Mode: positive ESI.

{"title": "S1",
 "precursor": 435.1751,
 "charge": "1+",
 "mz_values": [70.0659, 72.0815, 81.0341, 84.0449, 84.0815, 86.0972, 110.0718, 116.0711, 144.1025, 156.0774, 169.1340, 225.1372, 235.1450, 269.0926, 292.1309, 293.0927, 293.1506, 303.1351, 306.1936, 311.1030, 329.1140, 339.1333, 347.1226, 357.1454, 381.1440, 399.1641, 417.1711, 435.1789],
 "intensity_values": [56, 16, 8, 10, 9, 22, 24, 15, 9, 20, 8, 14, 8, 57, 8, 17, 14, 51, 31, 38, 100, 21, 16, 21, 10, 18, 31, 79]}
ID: Neutral losses: C5H8O4 to 303.1351. Fragments with one fitting formula: 169.1340 C9H17N2O+, 156.0774 C6H10N3O2+, 144.1025 C7H14NO2+, 116.0711 C5H10NO2+, 110.0718 C5H8N3+, 86.0972 C5H12N+, 84.0815 C5H10N+, 84.0449 C4H6NO+, 81.0341 C5H5O+, 72.0815 C4H10N+, 70.0659 C4H8N+. Ranked ion formulas (unconfirmed): C15H28N6O7P+, score 0.11. Observed at 6.4 min.

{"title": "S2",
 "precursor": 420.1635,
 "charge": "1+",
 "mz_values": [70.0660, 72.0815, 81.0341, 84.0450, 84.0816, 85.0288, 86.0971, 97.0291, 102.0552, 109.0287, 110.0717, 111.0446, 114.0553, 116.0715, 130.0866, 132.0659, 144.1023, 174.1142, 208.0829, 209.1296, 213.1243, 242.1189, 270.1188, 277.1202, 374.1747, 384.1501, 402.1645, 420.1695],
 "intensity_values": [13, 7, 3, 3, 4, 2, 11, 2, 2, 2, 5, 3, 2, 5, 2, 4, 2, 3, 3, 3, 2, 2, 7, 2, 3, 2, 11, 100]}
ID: Fragments with one fitting formula: 144.1023 C7H14NO2+, 132.0659 C5H10NO3+, 130.0866 C6H12NO2+, 116.0715 C5H10NO2+, 114.0553 C5H8NO2+, 111.0446 C6H7O2+, 110.0717 C5H8N3+, 109.0287 C6H5O2+, 102.0552 C4H8NO2+, 97.0291 C5H5O2+, 86.0971 C5H12N+, 85.0288 C4H5O2+, 84.0816 C5H10N+, 84.0450 C4H6NO+, 81.0341 C5H5O+, 72.0815 C4H10N+, 70.0660 C4H8N+. Observed at 6.4 min.

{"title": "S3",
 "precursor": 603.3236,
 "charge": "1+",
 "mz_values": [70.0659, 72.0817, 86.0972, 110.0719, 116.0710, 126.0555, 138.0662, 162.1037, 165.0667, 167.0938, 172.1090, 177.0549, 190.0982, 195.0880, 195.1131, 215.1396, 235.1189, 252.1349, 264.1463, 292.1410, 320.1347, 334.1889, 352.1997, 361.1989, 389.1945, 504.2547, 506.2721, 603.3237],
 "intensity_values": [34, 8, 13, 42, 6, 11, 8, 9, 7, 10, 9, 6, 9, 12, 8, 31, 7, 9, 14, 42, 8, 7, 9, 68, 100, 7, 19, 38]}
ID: Fragments with one fitting formula: 172.1090 C7H14N3O2+, 167.0938 C7H11N4O+, 162.1037 C9H12N3+, 126.0555 C6H8NO2+, 116.0710 C5H10NO2+, 110.0719 C5H8N3+, 86.0972 C5H12N+, 70.0659 C4H8N+. Observed at 6.4 min.

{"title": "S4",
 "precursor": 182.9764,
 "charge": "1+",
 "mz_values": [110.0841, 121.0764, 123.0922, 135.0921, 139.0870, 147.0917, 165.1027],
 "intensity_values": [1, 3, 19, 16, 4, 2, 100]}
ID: No annotation. Observed at 6.4 min.

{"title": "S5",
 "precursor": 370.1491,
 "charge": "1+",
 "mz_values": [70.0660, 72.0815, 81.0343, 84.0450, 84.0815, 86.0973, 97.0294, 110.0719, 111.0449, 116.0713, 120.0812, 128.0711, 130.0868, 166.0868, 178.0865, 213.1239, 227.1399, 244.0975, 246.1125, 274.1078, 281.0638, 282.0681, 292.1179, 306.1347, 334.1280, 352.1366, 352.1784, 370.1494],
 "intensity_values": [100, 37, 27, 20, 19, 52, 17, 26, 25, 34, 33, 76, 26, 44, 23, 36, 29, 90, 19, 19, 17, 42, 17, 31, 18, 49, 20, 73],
 "assignment": ["C4H8N+", "C4H10N+", "C5H5O+", "C4H6NO+", "C5H10N+", "C5H12N+", "C5H5O2+", "", "C6H7O2+", "C5H10NO2+", "C8H10N+", "C6H10NO2+", "C6H12NO2+", "C9H12NO2+", "C10H12NO2+", "", "", "C14H14NO3+", "", "C15H16NO4+", "", "", "", "C16H20NO5+", "", "", "", "C17H24NO8+ precursor"]}
ID: Likely formula C17H23NO8 ([M+H]+, ion C17H24NO8+). (p = 0.86). Observed at 6.4 min.

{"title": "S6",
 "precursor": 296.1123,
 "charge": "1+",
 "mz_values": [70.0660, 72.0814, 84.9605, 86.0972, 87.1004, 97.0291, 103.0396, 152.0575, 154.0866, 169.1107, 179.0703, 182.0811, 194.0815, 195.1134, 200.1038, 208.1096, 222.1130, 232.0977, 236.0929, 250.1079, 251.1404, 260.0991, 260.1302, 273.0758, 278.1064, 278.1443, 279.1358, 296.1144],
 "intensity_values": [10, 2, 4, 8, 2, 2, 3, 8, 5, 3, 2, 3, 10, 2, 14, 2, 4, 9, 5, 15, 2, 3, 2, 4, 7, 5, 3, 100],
 "assignment": ["C4H8N+", "C4H10N+", "", "C5H12N+", "", "C5H5O2+", "C4H7O3+", "", "C8H12NO2+", "", "C10H11O3+", "C9H12NO3+", "C10H12NO3+", "", "", "C12H16O3+•", "C12H16NO3+", "C13H14NO3+", "C12H14NO4+", "C13H16NO4+", "", "", "", "", "", "", "", "C14H18NO6+ precursor"]}
ID: Best ion formula, uncertain: C14H18NO6+. (p = 0.82). Observed at 6.4 min.
Structure candidates for C14H17NO6 [M+H]+, most likely first: 0.13 O=C(O)CCC(C(=O)O)N1C(=O)C2C3CCC(C3)C2C1=O; 0.87 something else

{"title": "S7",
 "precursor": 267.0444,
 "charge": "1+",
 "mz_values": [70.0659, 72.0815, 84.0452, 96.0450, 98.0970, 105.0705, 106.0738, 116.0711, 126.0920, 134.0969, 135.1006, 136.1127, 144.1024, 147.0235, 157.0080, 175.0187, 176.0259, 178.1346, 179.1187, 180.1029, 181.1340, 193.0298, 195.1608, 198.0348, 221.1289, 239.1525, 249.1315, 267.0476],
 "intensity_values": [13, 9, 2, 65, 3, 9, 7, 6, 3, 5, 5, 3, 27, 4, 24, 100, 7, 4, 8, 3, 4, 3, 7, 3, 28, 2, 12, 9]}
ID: Fragments with one fitting formula: 105.0705 C8H9+, 96.0450 C5H6NO+, 70.0659 C4H8N+. Observed at 6.4 min.

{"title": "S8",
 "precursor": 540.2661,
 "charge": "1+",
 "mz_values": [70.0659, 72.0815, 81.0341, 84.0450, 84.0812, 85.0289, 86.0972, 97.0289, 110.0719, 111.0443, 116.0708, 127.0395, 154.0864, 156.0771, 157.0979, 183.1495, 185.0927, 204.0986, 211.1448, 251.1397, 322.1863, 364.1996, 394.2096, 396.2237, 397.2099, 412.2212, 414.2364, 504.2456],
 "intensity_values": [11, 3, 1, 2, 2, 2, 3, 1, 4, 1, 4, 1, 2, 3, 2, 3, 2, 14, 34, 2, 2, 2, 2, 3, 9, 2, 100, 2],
 "assignment": ["C4H8N+", "", "", "", "", "", "", "", "C5H8N3+", "", "C5H10NO2+", "", "", "", "", "", "", "C7H14N3O4+", "C11H19N2O2+", "", "", "", "", "", "C18H29N4O6+", "", "C18H32N5O6+", ""]}
ID: Best ion formula, uncertain: C24H38N5O9+. This ion alone may not settle the call. (p = 0.57). Observed at 6.4 min.

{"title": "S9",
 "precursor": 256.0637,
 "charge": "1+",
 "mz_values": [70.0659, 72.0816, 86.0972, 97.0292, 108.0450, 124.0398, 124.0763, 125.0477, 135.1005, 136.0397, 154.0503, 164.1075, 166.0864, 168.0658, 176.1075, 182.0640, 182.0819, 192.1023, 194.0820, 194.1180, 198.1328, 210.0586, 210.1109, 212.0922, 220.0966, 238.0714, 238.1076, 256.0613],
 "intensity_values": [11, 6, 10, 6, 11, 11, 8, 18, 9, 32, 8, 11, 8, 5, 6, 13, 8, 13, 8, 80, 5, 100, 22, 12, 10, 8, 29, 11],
 "assignment": ["C4H8N+", "C4H10N+", "", "C5H5O2+", "C6H6NO+", "C6H6NO2+", "C7H10NO+", "C6H7NO2+•", "", "C7H6NO2+", "C7H8NO3+", "C10H14NO+", "C9H12NO2+", "C8H10NO3+", "C11H14NO+", "C9H12NOS+", "C9H12NO3+", "C11H14NO2+", "C10H12NO3+", "", "", "C10H12NO2S+", "", "C10H14NO4+", "", "", "", ""]}
ID: Best ion formula, uncertain: C11H14NO4S+. This spectrum alone may not be enough to confirm it. (p = 0.55). Observed at 6.4 min.

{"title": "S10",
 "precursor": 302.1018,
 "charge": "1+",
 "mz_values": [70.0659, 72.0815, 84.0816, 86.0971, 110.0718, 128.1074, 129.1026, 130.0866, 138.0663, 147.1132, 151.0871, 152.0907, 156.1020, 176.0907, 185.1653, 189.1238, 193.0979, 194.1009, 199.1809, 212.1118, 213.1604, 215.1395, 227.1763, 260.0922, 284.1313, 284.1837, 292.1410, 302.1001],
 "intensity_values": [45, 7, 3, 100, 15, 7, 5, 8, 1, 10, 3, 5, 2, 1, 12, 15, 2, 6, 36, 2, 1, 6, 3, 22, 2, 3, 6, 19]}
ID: Best ion formula, uncertain: C16H16NO5+. This scan alone may not settle the call. Observed at 6.4 min.

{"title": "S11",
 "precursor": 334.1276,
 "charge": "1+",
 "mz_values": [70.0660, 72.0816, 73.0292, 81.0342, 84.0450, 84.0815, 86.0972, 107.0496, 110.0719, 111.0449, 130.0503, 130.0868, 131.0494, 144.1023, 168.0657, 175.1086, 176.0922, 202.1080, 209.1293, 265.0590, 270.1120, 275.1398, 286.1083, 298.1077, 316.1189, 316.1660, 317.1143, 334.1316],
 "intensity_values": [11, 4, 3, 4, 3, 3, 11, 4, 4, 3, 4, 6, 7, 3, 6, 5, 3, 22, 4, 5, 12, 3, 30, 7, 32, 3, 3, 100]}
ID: Neutral losses: H2O to 316.1189, 2 H2O to 298.1077, CH2O2 + H2O to 270.1120, C8H13NO5 to 131.0494. Ranked ion formulas (unconfirmed): C17H20NO6+, score 0.90. The first would be C17H19NO6 as [M+H]+. If C17H20NO6+: peaks explained: 316.1189 C17H18NO5+, 286.1083 C16H16NO4+, 202.1080 C9H16NO4+, 176.0922 C7H14NO4+, 168.0657 C8H10NO3+, 144.1023 C7H14NO2+, 131.0494 C9H7O+, 130.0868 C6H12NO2+, 130.0503 C5H8NO3+, 111.0449 C6H7O2+, 107.0496 C7H7O+, 86.0972 C5H12N+, 84.0815 C5H10N+, 84.0450 C4H6NO+, 81.0342 C5H5O+, 73.0292 C3H5O2+, 72.0816 C4H10N+, 70.0660 C4H8N+. Observed at 6.4 min.

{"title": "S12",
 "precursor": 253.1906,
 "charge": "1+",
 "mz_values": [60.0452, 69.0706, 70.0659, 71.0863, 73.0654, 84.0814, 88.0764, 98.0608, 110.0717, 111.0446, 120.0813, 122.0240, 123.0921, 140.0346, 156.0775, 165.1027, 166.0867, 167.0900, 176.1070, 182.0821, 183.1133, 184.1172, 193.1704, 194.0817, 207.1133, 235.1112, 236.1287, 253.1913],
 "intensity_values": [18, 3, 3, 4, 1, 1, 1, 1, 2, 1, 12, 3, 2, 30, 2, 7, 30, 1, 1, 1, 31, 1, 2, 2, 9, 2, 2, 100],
 "assignment": ["C2H6NO+", "C5H9+", "C4H8N+", "C5H11+", "", "", "", "C5H8NO+", "", "", "C8H10N+", "C6H4NO2+", "C7H11N2+", "", "", "C9H13N2O+", "C9H12NO2+", "", "C11H14NO+", "", "C9H15N2O2+", "", "C12H21N2+", "", "", "", "", "C14H25N2O2+ precursor"]}
ID: Best ion formula, uncertain: C14H25N2O2+. (p = 0.56). Observed at 6.4 min.

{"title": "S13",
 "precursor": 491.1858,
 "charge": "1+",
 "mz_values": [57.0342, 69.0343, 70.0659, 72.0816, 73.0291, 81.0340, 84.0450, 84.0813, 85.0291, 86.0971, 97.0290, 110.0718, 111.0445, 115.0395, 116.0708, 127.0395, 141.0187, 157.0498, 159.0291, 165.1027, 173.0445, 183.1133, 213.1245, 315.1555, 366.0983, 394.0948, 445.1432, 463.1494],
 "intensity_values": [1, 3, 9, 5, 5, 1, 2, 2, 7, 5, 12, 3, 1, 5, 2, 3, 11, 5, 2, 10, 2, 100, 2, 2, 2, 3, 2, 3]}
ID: Fragments with one fitting formula: 165.1027 C9H13N2O+, 141.0187 C6H5O4+, 115.0395 C5H7O3+, 97.0290 C5H5O2+, 86.0971 C5H12N+, 85.0291 C4H5O2+, 72.0816 C4H10N+, 70.0659 C4H8N+. Ranked ion formulas (unconfirmed): C20H31N2O12+, score 0.14. Observed at 6.4 min.

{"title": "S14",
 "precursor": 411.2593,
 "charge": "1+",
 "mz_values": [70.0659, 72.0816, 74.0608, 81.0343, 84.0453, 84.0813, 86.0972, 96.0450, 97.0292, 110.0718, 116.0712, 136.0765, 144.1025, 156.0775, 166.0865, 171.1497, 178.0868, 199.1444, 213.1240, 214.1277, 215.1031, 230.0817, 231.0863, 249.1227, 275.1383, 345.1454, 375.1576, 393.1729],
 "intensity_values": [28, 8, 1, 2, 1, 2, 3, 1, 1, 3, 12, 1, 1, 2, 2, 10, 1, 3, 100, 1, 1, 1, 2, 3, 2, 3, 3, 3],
 "assignment": ["C4H8N+", "C4H10N+", "", "", "", "", "", "", "", "", "C5H10NO2+", "", "", "", "", "C9H19N2O+", "", "", "C10H17N2O3+", "", "", "", "", "", "", "", "", ""]}
ID: [M+H]+ of C20H34N4O5; probably CC(C)C(N)C(=O)NC(C(=O)N1CCCC1C(=O)N1CCCC1C(=O)O)C(C)C or a near isomer. (p = 0.74). Observed at 6.4 min.
Structure candidates for C20H34N4O5 [M+H]+, most likely first: 0.74 CC(C)C(N)C(=O)NC(C(=O)N1CCCC1C(=O)N1CCCC1C(=O)O)C(C)C; 0.26 something else

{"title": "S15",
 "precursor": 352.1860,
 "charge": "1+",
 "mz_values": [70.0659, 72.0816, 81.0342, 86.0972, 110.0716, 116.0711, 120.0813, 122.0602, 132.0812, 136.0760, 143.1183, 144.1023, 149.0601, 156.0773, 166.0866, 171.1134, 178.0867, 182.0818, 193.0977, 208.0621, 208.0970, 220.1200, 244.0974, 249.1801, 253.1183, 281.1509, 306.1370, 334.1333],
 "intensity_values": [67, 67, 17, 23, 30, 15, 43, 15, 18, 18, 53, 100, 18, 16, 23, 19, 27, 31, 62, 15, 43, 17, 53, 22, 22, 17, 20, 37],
 "assignment": ["C4H8N+", "C4H10N+", "C5H5O+", "C5H12N+", "C5H8N3+", "C5H10NO2+", "C8H10N+", "C7H8NO+", "C9H10N+", "C8H10NO+", "C7H15N2O+", "C7H14NO2+", "C9H9O2+", "C6H10N3O2+", "C9H12NO2+", "C8H15N2O2+", "C10H12NO2+", "C9H12NO3+", "C10H13N2O2+", "C10H10NO4+", "C11H14NO3+", "", "C14H14NO3+", "", "", "C14H21N2O4+", "", ""]}
ID: Best ion formula, uncertain: C17H26N3O5+. This scan alone may not settle the call. (p = 0.73). Observed at 6.4 min.

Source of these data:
Source given for the study: cereal vinegar sediment (food)
Mass spectrometer: Q Exactive HF-X
Study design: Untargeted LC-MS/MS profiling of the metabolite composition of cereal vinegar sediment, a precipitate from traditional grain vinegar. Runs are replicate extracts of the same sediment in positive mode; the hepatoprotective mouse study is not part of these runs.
Method: positive mode, HSS T3, Q Exactive HF-X
Material: cereal vinegar sediment
Extract: 80% methanol
Title: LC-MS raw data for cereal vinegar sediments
Tags: cereal vinegar sediment, LC-MS
